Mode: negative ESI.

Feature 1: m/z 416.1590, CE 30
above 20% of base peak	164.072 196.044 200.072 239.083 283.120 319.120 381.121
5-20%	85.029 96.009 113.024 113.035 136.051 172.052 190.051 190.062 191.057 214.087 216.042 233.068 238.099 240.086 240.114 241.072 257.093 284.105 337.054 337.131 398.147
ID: Losses from the precursor: H2O + NH3 to 381.121. Peaks explained: 381.121 C19H17N4O5-, 240.114 C14H14N3O-, 239.083 C14H11N2O2-, 200.072 C12H10NO2-, 164.072 C9H10NO2-, 113.024 C5H5O3-. Ion C19H22N5O6-, likely [M-H]- of C19H23N5O6; structure open.
Ranked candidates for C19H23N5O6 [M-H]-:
  NC(CC(=O)O)C(=O)NC(Cc1cnc[nH]1)C(=O)NC(Cc1ccccc1)C(=O)O, p=18%
  NC(CC(=O)O)C(=O)NC(Cc1ccccc1)C(=O)NC(Cc1cnc[nH]1)C(=O)O, p=15%
  NC(CC(=O)NC(Cc1ccccc1)C(=O)NC(Cc1cnc[nH]1)C(=O)O)C(=O)O (in silico), p=5%
  none of these, p=62%

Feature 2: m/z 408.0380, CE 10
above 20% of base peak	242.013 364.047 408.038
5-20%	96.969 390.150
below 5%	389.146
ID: Losses from the precursor: CO2 to 364.047. Formula candidates: C12H16N3O9P2- (score 0.19, explains 82%). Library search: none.

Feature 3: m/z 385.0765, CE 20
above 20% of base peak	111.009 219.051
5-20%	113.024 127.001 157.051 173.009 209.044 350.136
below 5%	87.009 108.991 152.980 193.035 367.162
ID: Fragments with one fitting formula: 113.024 C5H5O3-, 111.009 C5H3O3-. Formula: undetermined. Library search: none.

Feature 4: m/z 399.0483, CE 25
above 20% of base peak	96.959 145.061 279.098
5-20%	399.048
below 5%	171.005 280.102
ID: Fragments with one fitting formula: 145.061 C5H9N2O3-. Formula candidates: C19H15N2O4S2- (score 0.41, explains 93%). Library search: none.

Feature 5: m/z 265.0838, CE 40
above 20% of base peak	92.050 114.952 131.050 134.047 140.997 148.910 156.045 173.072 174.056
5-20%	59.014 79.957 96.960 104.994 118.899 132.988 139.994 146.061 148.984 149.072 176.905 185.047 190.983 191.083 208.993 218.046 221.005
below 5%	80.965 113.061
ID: Tentatively Aminobenzoyl-glutamate, Nc1ccc(C(=O)NC(CCC(=O)O)C(=O)O)cc1 (C12H14N2O5, [M-H]-).
Ranked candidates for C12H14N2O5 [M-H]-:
  Aminobenzoyl-glutamate, Nc1ccc(C(=O)NC(CCC(=O)O)C(=O)O)cc1, p=56%
  none of these, p=44%

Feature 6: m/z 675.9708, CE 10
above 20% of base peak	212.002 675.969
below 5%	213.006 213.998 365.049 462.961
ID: Reads as inorganic or metal-containing ion. This scan alone may not settle the call.

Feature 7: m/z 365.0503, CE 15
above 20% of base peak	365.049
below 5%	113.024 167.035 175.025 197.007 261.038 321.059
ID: Losses from the precursor: CO2 to 321.059. Fragments with one fitting formula: 113.024 C5H5O3-. Often a marker: 113.024 (hexuronic acid or hexose fragment); isomers are possible. Formula candidates: C10H14N4O9P- (score 0.12, explains 100%). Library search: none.

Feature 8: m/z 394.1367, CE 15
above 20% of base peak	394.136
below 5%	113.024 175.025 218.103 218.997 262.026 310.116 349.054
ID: Losses from the precursor: C6H8O6 to 218.103. Fragment formulas: 310.116 C11H20NO9-, 218.103 C9H16NO5-, 175.025 C6H7O6-, 113.024 C5H5O3-. Best ion formula, uncertain: C15H24NO11-.

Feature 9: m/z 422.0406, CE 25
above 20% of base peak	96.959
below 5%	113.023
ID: Reads as inorganic or metal-containing ion.

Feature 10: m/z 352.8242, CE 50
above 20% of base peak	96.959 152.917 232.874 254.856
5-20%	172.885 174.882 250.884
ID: Reads as inorganic or metal-containing ion.

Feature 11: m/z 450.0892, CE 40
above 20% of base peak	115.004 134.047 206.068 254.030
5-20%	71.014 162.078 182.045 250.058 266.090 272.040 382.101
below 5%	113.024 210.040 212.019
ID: Best ion formula, uncertain: C15H17N5NaO10-. Another ion of the same compound would help confirm this.

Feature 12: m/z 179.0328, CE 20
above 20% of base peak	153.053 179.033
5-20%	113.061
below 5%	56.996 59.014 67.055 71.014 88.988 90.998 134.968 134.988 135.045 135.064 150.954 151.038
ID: Fragments with one fitting formula: 71.014 C3H3O2-, 67.055 C5H7-, 59.014 C2H3O2-. Formula: undetermined. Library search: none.

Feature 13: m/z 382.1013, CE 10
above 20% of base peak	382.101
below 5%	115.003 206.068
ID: Losses from the precursor: C6H8O6 to 206.068. [M-H]- of C14H17N5O8, probably S-N6-succinyladenosine, O=C(O)CC(Nc1ncnc2c1ncn2C1OC(CO)C(O)C1O)C(=O)O. Class: Purine nucleosides. This scan alone may not settle the call.
Ranked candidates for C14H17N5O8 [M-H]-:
  S-N6-succinyladenosine, O=C(O)CC(Nc1ncnc2c1ncn2C1OC(CO)C(O)C1O)C(=O)O, p=86%
  none of these, p=14%

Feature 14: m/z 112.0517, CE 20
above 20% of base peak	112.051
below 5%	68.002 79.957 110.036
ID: Ion C4H6N3O-, likely [M-H]- of C4H7N3O; structure open.

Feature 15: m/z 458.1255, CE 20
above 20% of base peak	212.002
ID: Formula candidates: C18H24N3O9S- (score 0.29, explains 91%). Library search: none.

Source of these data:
Organism listed for the study: Homo sapiens
Dataset: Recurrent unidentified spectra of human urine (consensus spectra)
